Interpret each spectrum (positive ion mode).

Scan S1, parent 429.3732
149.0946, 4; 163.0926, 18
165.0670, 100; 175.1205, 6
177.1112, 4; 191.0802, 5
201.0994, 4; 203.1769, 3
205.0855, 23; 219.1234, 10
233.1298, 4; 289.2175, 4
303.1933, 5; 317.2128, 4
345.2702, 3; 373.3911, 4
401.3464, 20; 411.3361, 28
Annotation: Composition C29H49O2+; not identified further. A better scan would help confirm this. Much of the strong signal is not assigned to this ion. tR 948 s.

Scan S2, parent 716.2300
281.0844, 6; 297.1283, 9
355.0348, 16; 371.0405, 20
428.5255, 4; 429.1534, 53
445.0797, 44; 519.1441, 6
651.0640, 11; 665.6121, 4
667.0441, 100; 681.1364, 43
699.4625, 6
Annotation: Reads as siloxane background ion. A better scan would help confirm this. tR 914 s.

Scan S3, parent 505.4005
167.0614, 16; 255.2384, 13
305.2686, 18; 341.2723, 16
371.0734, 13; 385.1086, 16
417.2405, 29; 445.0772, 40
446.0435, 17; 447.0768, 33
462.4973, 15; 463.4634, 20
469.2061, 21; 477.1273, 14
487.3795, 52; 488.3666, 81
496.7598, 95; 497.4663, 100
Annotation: Tentative composition C30H53N2O4+. A better scan would help confirm this. Much of the strong signal is not assigned to this ion. tR 913 s.

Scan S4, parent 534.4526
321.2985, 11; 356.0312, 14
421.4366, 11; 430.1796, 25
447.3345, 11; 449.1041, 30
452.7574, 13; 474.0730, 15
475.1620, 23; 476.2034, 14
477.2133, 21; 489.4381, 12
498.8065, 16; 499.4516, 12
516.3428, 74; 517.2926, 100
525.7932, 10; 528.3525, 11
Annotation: Tentative composition C33H60NO4+. A better scan would help confirm this. Much of the strong signal is not assigned to this ion. tR 917 s.

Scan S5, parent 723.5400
146.9821, 8 = C2H5NaO4P+; 540.4761, 100 = C34H63NNaO2+
664.4693, 85 = C36H68NNaO6P+ loss of C3H9N; 723.5424, 16 = C39H77N2NaO6P+ precursor
Annotation: A weak lead: SM 34:2;O2, C39H77N2O6P, [M+Na]+. tR 974 s.

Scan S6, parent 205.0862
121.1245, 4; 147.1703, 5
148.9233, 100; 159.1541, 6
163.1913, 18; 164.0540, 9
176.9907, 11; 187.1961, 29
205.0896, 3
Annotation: Composition C12H13O3+; not identified further. A better scan would help confirm this. Much of the strong signal is not assigned to this ion. tR 950 s.

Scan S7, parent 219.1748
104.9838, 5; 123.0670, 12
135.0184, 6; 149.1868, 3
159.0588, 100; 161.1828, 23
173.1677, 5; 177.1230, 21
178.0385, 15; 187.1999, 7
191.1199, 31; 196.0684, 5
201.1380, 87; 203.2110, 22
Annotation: Tentative composition C15H23O+. A better scan would help confirm this. Much of the strong signal is not assigned to this ion. tR 877 s.

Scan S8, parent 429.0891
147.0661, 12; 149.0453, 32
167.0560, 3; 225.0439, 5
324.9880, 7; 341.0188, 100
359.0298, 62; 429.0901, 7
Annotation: Reads as siloxane background ion. tR 979 s.

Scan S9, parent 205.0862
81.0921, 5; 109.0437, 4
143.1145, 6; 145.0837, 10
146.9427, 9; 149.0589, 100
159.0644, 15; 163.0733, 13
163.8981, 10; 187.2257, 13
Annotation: Tentative composition C12H13O3+. A better scan would help confirm this. tR 973 s.

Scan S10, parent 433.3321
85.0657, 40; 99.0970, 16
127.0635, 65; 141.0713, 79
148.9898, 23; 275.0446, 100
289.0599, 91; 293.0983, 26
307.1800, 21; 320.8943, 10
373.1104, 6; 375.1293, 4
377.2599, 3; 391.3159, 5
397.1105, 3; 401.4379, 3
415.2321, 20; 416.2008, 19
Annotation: Tentative composition C27H45O4+. A better scan would help confirm this. Much of the strong signal is not assigned to this ion. tR 958 s.

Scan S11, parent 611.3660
443.1787, 13 = C28H28O3P+; 499.2410, 100 = C32H36O3P+
555.3038, 23 = C36H44O3P+ loss of C4H8
Annotation: Tentative composition C40H52O3P+. Likely class: Benzene and substituted derivatives. tR 976 s.
Candidates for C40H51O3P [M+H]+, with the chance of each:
CC(C)(C)c1ccc(OP(Oc2ccc(-c3ccccc3)cc2)Oc2ccc(C(C)(C)C)cc2C(C)(C)C)c(C(C)(C)C)c1 (in silico), p=10%
other, p=90%

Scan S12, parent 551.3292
327.0783, 3; 383.1419, 29 = C22H24O4P+
439.2044, 100 = C26H32O4P+; 495.2673, 16 = C30H40O4P+ loss of C4H8
Annotation: [M+H]+ of C34H47O4P; best candidate, uncertain: bis(2,4-ditert-butylphenyl) phenyl phosphate, CC(C)(C)c1ccc(OP(=O)(Oc2ccccc2)Oc2ccc(C(C)(C)C)cc2C(C)(C)C)c(C(C)(C)C)c1. Likely class: Organic phosphoric acids and derivatives. tR 899 s.
Candidates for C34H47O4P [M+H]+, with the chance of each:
bis(2,4-ditert-butylphenyl) phenyl phosphate, CC(C)(C)c1ccc(OP(=O)(Oc2ccccc2)Oc2ccc(C(C)(C)C)cc2C(C)(C)C)c(C(C)(C)C)c1, p=55%
other, p=45%

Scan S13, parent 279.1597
149.0237, 100 = C8H5O3+; 279.1589, 5 = C16H23O4+ precursor
Annotation: Likely formula C16H22O4 ([M+H]+, ion C16H23O4+). Likely class: Benzene and substituted derivatives. A better scan would help confirm this. tR 959 s.
Candidates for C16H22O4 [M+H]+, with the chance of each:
Dibutyl phthalate, CCCCOC(=O)c1ccccc1C(=O)OCCCC, p=47%
Diisobutyl phthalate, CC(C)COC(=O)c1ccccc1C(=O)OCC(C)C, p=7%
Octyl hydrogen phthalate, CCCCCCCCOC(=O)c1ccccc1C(=O)O, p=5%
other, p=41%

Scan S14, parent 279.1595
149.0236, 100 = C8H5O3+
Annotation: Tentatively Dibutyl phthalate, CCCCOC(=O)c1ccccc1C(=O)OCCCC or a related isomer (C16H22O4, [M+H]+). Likely class: Benzene and substituted derivatives. tR 892 s.
Candidates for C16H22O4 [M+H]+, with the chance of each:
Dibutyl phthalate, CCCCOC(=O)c1ccccc1C(=O)OCCCC, p=52%
Octyl hydrogen phthalate, CCCCCCCCOC(=O)c1ccccc1C(=O)O, p=4%
Diisobutyl phthalate, CC(C)COC(=O)c1ccccc1C(=O)OCC(C)C, p=4%
other, p=40%

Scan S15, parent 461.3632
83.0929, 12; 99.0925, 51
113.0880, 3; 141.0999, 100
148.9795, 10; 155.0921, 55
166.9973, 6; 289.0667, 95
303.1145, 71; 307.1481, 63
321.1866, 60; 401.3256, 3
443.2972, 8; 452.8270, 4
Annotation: Tentative composition C29H49O4+. A better scan would help confirm this. Much of the strong signal is not assigned to this ion. tR 952 s.

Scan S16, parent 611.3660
443.1786, 14 = C28H28O3P+; 499.2408, 100 = C32H36O3P+
555.3035, 22 = C36H44O3P+ loss of C4H8
Annotation: Tentative composition C40H52O3P+. Likely class: Benzene and substituted derivatives. tR 935 s.
Candidates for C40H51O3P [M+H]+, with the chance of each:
CC(C)(C)c1ccc(OP(Oc2ccc(-c3ccccc3)cc2)Oc2ccc(C(C)(C)C)cc2C(C)(C)C)c(C(C)(C)C)c1 (in silico), p=10%
other, p=90%

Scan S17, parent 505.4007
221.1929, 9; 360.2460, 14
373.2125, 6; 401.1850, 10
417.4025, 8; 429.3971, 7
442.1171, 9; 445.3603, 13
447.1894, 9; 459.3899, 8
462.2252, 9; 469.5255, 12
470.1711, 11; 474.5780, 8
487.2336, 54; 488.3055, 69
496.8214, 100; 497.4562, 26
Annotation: Tentative composition C30H53N2O4+. A better scan would help confirm this. Much of the strong signal is not assigned to this ion. tR 946 s.

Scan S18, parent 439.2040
327.0789, 59 = C18H16O4P+; 383.1418, 100 = C22H24O4P+ loss of C4H8
439.2037, 56 = C26H32O4P+ precursor
Annotation: Likely formula C26H31O4P ([M+H]+, ion C26H32O4P+). tR 900 s.
Candidates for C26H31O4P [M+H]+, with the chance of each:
bis(4-tert-butylphenyl) phenyl phosphate, CC(C)(C)c1ccc(OP(=O)(Oc2ccccc2)Oc2ccc(C(C)(C)C)cc2)cc1, p=30%
bis(2-tert-butylphenyl) phenyl phosphate, CC(C)(C)c1ccccc1OP(=O)(Oc1ccccc1)Oc1ccccc1C(C)(C)C, p=12%
(2,4-ditert-butylphenyl) diphenyl phosphate, CC(C)(C)c1ccc(OP(=O)(Oc2ccccc2)Oc2ccccc2)c(C(C)(C)C)c1, p=3%
other, p=55%

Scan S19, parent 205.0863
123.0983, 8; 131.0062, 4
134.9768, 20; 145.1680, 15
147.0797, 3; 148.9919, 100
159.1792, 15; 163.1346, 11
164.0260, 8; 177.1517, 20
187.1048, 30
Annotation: Tentative composition C12H13O3+. A better scan would help confirm this. Much of the strong signal is not assigned to this ion. tR 884 s.

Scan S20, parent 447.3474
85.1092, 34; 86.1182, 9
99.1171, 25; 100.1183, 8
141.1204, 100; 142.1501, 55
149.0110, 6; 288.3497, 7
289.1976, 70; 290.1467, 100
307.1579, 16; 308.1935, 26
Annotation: Tentative composition C28H47O4+. A better scan would help confirm this. Much of the strong signal is not assigned to this ion. tR 925 s.

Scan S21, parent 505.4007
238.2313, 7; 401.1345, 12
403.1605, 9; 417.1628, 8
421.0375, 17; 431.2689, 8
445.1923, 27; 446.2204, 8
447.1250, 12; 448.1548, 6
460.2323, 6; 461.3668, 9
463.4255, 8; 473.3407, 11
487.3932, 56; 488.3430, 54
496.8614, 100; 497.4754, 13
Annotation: Tentative composition C30H53N2O4+. A better scan would help confirm this. Much of the strong signal is not assigned to this ion. tR 969 s.

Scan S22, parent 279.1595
149.0238, 100 = C8H5O3+; 279.1579, 6 = C16H23O4+ precursor
Annotation: Tentatively Dibutyl phthalate, CCCCOC(=O)c1ccccc1C(=O)OCCCC or a related isomer (C16H22O4, [M+H]+). tR 934 s.
Candidates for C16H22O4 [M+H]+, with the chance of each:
Dibutyl phthalate, CCCCOC(=O)c1ccccc1C(=O)OCCCC, p=52%
Diisobutyl phthalate, CC(C)COC(=O)c1ccccc1C(=O)OCC(C)C, p=7%
Octyl hydrogen phthalate, CCCCCCCCOC(=O)c1ccccc1C(=O)O, p=5%
other, p=36%

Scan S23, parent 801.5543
203.1180, 4; 219.1754, 100 = C15H23O+
560.2618, 5; 616.3278, 3
727.5396, 4; 728.5215, 7
741.2988, 4; 782.8348, 3
783.6836, 11; 784.4976, 41
Annotation: Likely formula C48H69N3O6 ([M+NH4]+, ion C48H73N4O6+). Likely class: Benzene and substituted derivatives. Another ion of the same compound would help confirm this. tR 875 s.

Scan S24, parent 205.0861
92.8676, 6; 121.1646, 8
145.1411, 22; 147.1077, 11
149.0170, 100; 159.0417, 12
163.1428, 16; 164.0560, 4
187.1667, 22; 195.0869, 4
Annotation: Tentative composition C12H13O3+. A better scan would help confirm this. Much of the strong signal is not assigned to this ion. tR 912 s.

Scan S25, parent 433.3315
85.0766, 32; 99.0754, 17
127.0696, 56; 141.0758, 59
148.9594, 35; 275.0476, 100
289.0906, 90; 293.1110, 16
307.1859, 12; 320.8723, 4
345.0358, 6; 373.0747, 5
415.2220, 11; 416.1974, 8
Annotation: Tentative composition C27H45O4+. A better scan would help confirm this. Much of the strong signal is not assigned to this ion. tR 911 s.

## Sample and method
Acquired on: LTQ Velos ETD
Method: lipidomics LC-MS/MS positive mode
Run type: pooled QC
Project: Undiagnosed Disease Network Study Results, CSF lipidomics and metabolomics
